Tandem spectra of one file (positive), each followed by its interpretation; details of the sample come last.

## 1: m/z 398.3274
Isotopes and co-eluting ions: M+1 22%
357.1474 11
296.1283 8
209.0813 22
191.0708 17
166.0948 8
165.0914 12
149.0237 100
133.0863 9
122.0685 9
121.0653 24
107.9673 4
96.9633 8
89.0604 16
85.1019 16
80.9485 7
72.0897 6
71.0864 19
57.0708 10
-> Ion C23H44NO4+, likely [M+NH4]+ of C23H40O4; structure open. Retention 149 s. Collision energy 27.5.

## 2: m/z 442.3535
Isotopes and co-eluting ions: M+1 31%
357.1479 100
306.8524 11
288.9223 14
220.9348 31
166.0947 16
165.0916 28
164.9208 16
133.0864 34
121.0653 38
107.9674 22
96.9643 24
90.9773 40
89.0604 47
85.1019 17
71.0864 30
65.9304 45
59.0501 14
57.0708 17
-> Best ion formula, uncertain: C25H48NO5+. Some main peaks are unassigned, so the spectrum may be mixed. Retention 149 s. Collision energy 27.5.

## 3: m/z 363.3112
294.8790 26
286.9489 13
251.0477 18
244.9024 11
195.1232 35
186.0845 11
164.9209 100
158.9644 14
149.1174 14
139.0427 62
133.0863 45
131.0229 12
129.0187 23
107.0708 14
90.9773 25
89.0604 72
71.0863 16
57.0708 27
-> Ion formula C20H43O5+; adduct and structure open. Some main peaks are unassigned, so the spectrum may be mixed. The spectrum may be mixed. Retention 150 s. Collision energy 27.5.

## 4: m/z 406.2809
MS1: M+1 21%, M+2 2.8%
370.2222 4
259.1544 9 C13H23O5+ (C7H17NO2 lost)
245.1387 13 C12H21O5+ (C8H19NO2 lost)
242.2669 3
212.1185 10
199.0976 4
189.0761 4
185.0813 100 C9H13O4+
164.9208 7
157.0134 7 C6H5O5+
129.0187 53 C5H5O4+
105.0704 14 C8H9+
96.9648 18
90.9772 4
82.9455 3
81.0704 4
80.9486 7
57.0708 4
-> [M+NH4]+ of C20H36O7; a weak lead is CCCCCCOC(=O)C(O)(CC(=O)OCCCC)CC(=O)OCCCC or something close to it. Class: Carboxylic acids and derivatives. Estimated probability 0.52. Retention 150 s. Collision energy 27.5.
Possible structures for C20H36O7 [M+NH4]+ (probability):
- CCCCCCOC(=O)C(O)(CC(=O)OCCCC)CC(=O)OCCCC 41%
- CCCCCCOC(=O)CC(O)(CC(=O)OCCCC)C(=O)OCCCC (in silico) 7%
- something else 52%

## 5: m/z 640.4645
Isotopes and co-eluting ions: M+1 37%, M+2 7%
283.1758 8 C12H27O7+
239.1493 10 C10H23O6+
195.1231 7 C8H19O5+
191.1798 19 C14H23+
177.1125 15 C8H17O4+
149.1329 12 C11H17+
149.1175 8 C7H17O3+
135.1172 100
133.0863 56 C6H13O3+
121.1016 25
109.1017 8 C8H13+
107.0861 20 C8H11+
107.0708 4 C4H11O3+
95.0862 8 C7H11+
93.0706 8 C7H9+
89.0604 54 C4H9O2+
83.0863 12 C6H11+
69.0707 7 C5H9+
-> Best ion formula, uncertain: C32H66NO11+. The call may need more than this one scan. Estimated probability 0.79. Retention 150 s. Collision energy 27.5.

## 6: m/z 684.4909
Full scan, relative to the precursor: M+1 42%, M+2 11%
283.1759 6 C12H27O7+
239.1495 8 C10H23O6+
195.1229 7 C8H19O5+
191.1798 22 C14H23+
177.1125 16 C8H17O4+
149.1329 12 C11H17+
149.1176 9 C7H17O3+
135.1172 100
133.0863 65 C6H13O3+
121.1016 23
109.1017 7 C8H13+
107.0861 20 C8H11+
107.0709 7 C4H11O3+
95.0862 7 C7H11+
93.0705 8 C7H9+
89.0604 61 C4H9O2+
83.0863 14 C6H11+
69.0707 7 C5H9+
-> Ion C34H70NO12+, likely [M+NH4]+ of C34H66O12; structure open. Estimated probability 0.70. Retention 151 s. Collision energy 27.5.
Possible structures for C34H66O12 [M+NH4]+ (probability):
- CC(C)CC(C)(C#CC(C)(CC(C)C)OCCOCCOCCOCCOCCO)OCCOCCOCCOCCOCCO 35%
- something else 65%

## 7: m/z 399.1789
360.8929 14
296.2952 16
199.0736 36 C8H16KO3+
164.9206 16
150.0269 42
149.0237 100 C8H5O3+
121.0652 16 C8H9O+
109.1019 17 C8H13+
101.0967 35 C6H13O+
96.9641 31
89.0605 21 C4H9O2+
87.0810 15 C5H11O+
85.1019 20 C6H13+
83.0862 35 C6H11+
80.9486 57
71.0863 32 C5H11+
69.0708 23 C5H9+
57.0708 62 C4H9+ (piece *CCCC)
-> [M+K]+ of C18H32O7, probably Tributyl citrate, CCCCOC(=O)CC(O)(CC(=O)OCCCC)C(=O)OCCCC. Class: Carboxylic acids and derivatives. This ion alone may not settle the call. Estimated probability 0.77. The spectrum may be mixed. Retention 151 s. Collision energy 27.5.

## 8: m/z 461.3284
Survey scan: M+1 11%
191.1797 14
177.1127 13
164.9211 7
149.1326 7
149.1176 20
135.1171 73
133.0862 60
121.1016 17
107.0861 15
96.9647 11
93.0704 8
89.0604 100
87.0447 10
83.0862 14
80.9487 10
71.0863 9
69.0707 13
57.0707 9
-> Fragments with one fitting formula: 149.1326 C11H17+, 149.1176 C7H17O3+, 107.0861 C8H11+, 93.0704 C7H9+, 89.0604 C4H9O2+, 87.0447 C4H7O2+, 83.0862 C6H11+, 71.0863 C5H11+, 69.0707 C5H9+, 57.0707 C4H9+. Retention 152 s. Collision energy 27.5.

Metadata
Source: Homo sapiens
Acquired on: Thermo Q Exactive Orbitrap
Preparation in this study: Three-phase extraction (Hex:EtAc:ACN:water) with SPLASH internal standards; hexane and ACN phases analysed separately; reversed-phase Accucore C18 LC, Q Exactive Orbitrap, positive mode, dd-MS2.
Material: adipose tissue
Clinical group: healthy
Extract: hexane phase (neutral lipids)
Run details: chromatography: Reversed phase; Thermo Accucore C18 (150 x 2.1mm,2.6um); extraction phase: HEX
Data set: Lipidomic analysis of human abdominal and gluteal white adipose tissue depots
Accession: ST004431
